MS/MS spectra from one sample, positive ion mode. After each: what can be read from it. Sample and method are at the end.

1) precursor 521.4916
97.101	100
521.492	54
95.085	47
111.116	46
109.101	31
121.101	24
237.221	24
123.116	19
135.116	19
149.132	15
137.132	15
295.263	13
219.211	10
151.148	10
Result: Ranked ion formulas (unconfirmed): C34H65O3+ (87% of fragment height). Assuming C34H65O3+: peaks explained: 295.263 C19H35O2+, 237.221 C16H29O+, 219.211 C16H27+, 151.148 C11H19+, 149.132 C11H17+, 137.132 C10H17+, 135.116 C10H15+, 123.116 C9H15+, 121.101 C9H13+, 111.116 C8H15+, 109.101 C8H13+, 97.101 C7H13+, 95.085 C7H11+. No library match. It comes off at 29.1 min.

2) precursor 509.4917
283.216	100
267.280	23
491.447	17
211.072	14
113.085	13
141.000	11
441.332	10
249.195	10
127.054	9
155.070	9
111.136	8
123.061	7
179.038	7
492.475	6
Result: Small ions: 155.070 C8H11O3+, 127.054 C10H7+. No formula scored well. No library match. It comes off at 29.1 min.

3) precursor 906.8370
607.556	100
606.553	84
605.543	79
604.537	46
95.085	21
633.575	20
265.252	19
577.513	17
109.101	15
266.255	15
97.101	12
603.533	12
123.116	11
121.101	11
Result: The ion is C57H110NO6+. The selected precursor is its M+2 isotope peak. It comes off at 29.1 min.

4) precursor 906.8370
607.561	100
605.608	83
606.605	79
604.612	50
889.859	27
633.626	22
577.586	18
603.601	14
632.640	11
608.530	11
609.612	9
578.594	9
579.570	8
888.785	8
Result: Tentative composition C57H110NO6+. The selected precursor is its M+2 isotope peak. It comes off at 29.1 min.

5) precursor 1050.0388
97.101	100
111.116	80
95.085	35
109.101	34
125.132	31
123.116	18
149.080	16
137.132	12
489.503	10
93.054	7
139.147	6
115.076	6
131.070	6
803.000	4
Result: Small ions: 139.147 C10H19+, 137.132 C10H17+, 125.132 C9H17+, 123.116 C9H15+, 115.076 C6H11O2+, 111.116 C8H15+, 109.101 C8H13+, 97.101 C7H13+, 95.085 C7H11+, 93.054 C3H9O3+. No formula scored well. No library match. It comes off at 29.1 min.

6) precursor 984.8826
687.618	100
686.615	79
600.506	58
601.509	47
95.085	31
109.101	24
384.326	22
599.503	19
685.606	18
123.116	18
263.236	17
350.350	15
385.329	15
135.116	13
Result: Tentative composition C63H116NO6+. The selected precursor is its M+2 isotope peak. It comes off at 29.1 min.

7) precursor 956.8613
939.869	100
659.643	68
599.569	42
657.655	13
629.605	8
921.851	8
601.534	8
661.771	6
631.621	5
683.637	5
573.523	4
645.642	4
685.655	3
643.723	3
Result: The ion is C61H114NO6+. This scan alone may not settle the call. It comes off at 29.1 min.

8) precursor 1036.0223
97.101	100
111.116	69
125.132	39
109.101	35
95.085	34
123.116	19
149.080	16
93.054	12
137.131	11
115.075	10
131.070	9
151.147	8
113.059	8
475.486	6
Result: Small ions: 151.147 C11H19+, 131.070 C6H11O3+, 125.132 C9H17+, 123.116 C9H15+, 115.075 C6H11O2+, 111.116 C8H15+, 109.101 C8H13+, 97.101 C7H13+, 95.085 C7H11+, 93.054 C3H9O3+. No formula scored well. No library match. It comes off at 29.1 min.

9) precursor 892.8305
605.587	100	C40H77O3+
619.591	64
593.552	60
591.604	55	C40H79O2+
577.544	42
579.557	32
565.555	27	C37H73O3+
875.832	17
607.578	15
633.566	15	C40H75NO4+•
621.623	13
563.540	12	C37H71O3+
874.776	6
647.646	3
Result: Tentative composition C56H110NO6+. Likely class: Glycerolipids. It comes off at 29.1 min.

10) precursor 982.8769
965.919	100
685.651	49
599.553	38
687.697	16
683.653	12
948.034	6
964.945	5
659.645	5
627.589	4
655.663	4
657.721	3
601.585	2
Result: The ion is C63H116NO6+. This scan alone may not settle the call. It comes off at 29.2 min.

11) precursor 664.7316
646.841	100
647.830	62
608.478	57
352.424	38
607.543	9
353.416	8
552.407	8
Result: Likely inorganic or metal-containing ion. This scan alone may not settle the call. It comes off at 29.2 min.

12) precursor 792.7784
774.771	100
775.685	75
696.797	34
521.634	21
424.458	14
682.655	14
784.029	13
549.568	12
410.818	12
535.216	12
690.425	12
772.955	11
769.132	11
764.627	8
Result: Tentative composition C51H102NO4+. It comes off at 29.2 min.

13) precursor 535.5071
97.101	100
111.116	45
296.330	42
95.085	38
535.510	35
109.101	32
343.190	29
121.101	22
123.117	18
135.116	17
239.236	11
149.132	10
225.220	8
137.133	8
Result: Small ions: 149.132 C11H17+, 135.116 C10H15+, 123.117 C9H15+, 121.101 C9H13+, 111.116 C8H15+, 109.101 C8H13+, 97.101 C7H13+, 95.085 C7H11+. No formula scored well. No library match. It comes off at 29.2 min.

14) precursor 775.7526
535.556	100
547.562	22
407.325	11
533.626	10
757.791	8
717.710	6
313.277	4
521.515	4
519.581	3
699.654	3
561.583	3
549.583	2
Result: Tentative composition C51H99O4+. This ion alone may not settle the call. Much of the strong signal is not assigned to this ion. It comes off at 29.2 min.

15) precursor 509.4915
509.492	100	C33H65O3+ precursor
283.263	20	C18H35O2+
97.101	15	C7H13+
95.085	15	C7H11+
109.101	11	C8H13+
111.116	10	C8H15+
123.116	10	C9H15+
151.148	6	C11H19+
99.116	6	C7H15+
137.132	6	C10H17+
243.231	3	C15H31O2+
268.812	3
332.961	3
207.212	3
Result: Tentative composition C33H65O3+. Possibly formed in the source. It comes off at 29.2 min.

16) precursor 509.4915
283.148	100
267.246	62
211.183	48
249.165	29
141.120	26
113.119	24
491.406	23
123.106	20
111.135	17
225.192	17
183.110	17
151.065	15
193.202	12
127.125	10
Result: Tentative composition C33H65O3+. This scan alone may not settle the call. Much of the strong signal is not assigned to this ion. It comes off at 29.2 min.

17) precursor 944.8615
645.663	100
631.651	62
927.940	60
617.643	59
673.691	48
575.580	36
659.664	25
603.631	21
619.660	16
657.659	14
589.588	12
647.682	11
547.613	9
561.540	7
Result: Tentative composition C60H114NO6+. It comes off at 29.2 min.

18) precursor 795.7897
664.732	100	C45H94NO+
132.138	14	C7H18NO+
288.268	11	C20H34N+
289.271	6
290.284	3
95.085	2
541.521	2
Result: Tentative composition C50H103N2O4+. This ion alone may not settle the call. It comes off at 29.2 min.

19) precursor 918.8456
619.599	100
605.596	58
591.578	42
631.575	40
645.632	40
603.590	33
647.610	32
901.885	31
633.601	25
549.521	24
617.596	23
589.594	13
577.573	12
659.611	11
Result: The ion is C58H112NO6+. It comes off at 29.3 min.

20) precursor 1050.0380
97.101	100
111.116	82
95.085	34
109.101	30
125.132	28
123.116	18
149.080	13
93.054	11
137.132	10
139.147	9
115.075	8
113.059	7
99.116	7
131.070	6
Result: Small ions: 139.147 C10H19+, 137.132 C10H17+, 131.070 C6H11O3+, 125.132 C9H17+, 123.116 C9H15+, 111.116 C8H15+, 109.101 C8H13+, 99.116 C7H15+, 97.101 C7H13+, 95.085 C7H11+, 93.054 C3H9O3+. No formula scored well. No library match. It comes off at 29.3 min.

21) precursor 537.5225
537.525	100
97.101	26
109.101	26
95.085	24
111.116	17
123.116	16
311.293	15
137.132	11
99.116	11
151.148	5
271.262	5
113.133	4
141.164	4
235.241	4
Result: Ranked ion formulas (unconfirmed): C35H69O3+ (76% of fragment height). Top candidate: [M+H]+ of C35H68O3. Assuming C35H69O3+: fragments: 311.293 C20H39O2+, 271.262 C17H35O2+, 235.241 C17H31+, 151.148 C11H19+, 137.132 C10H17+, 123.116 C9H15+, 113.133 C8H17+, 111.116 C8H15+, 109.101 C8H13+, 99.116 C7H15+, 97.101 C7H13+, 95.085 C7H11+. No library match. It comes off at 29.3 min.

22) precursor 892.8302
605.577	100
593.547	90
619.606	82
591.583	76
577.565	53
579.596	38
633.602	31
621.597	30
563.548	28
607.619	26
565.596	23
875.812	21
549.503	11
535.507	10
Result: Tentative composition C56H110NO6+. It comes off at 29.3 min.

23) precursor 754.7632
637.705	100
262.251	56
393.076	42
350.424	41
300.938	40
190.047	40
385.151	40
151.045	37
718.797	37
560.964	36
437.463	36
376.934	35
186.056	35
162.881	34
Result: Tentative composition C48H100NO4+. This scan alone may not settle the call. It comes off at 29.3 min.

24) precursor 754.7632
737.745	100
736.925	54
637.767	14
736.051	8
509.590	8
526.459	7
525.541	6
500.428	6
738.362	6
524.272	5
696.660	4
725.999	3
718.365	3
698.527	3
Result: Tentative composition C48H100NO4+. It comes off at 29.3 min.

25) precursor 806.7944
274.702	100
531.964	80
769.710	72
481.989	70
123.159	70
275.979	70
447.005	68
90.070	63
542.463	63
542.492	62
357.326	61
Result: Tentative composition C52H104NO4+. This scan alone may not settle the call. It comes off at 29.3 min.

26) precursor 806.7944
788.759	100
789.740	83
549.622	11
528.723	10
542.658	10
596.433	7
489.502	7	C34H65O+
502.670	7
771.852	7
760.977	7
409.427	6
540.567	6
507.666	6
519.509	5
Result: Tentative composition C52H104NO4+. It comes off at 29.3 min.

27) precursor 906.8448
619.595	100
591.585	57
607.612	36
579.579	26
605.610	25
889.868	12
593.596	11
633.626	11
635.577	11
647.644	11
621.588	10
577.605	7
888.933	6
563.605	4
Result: Tentative composition C57H112NO6+. It comes off at 29.3 min.

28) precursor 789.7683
97.101	100	C7H13+
109.101	85	C8H13+
95.085	85	C7H11+
111.116	74	C8H15+
123.117	52	C9H15+
125.132	24	C9H17+
121.101	19	C9H13+
137.133	18	C10H17+
135.116	15	C10H15+
149.131	14
163.147	12	C12H19+
763.418	12
474.713	11
168.129	11
Result: Tentative composition C52H101O4+. This ion alone may not settle the call. It comes off at 29.4 min.

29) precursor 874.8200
575.500	100	C37H67O4+
601.518	73
577.523	68
109.101	63	C8H13+
95.085	59	C7H11+
165.091	59	C10H13O2+
121.101	44	C9H13+
187.075	39	C12H11O2+
123.117	38	C9H15+
135.117	32	C10H15+
856.844	30
265.251	28	C18H33O+
107.084	24	C8H11+
163.146	22
Result: Tentative composition C56H108NO5+. It comes off at 29.4 min.

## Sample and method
Source given for the study: soil microbial community
Mass spectrometer: LTQ Orbitrap Velos Pro
Preparation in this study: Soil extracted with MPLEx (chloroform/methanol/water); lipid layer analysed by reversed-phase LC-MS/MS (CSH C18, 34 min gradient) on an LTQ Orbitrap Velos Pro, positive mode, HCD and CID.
This injection: method: LC-MS/MS positive mode, reversed-phase lipidomics; material: arid grassland soil; time: 90 min after wet-up; treatment: rewetting with water to 19% gravimetric water
Title: Influence of drought and wet-up on the soil lipidome (PNNL Soils SFA)
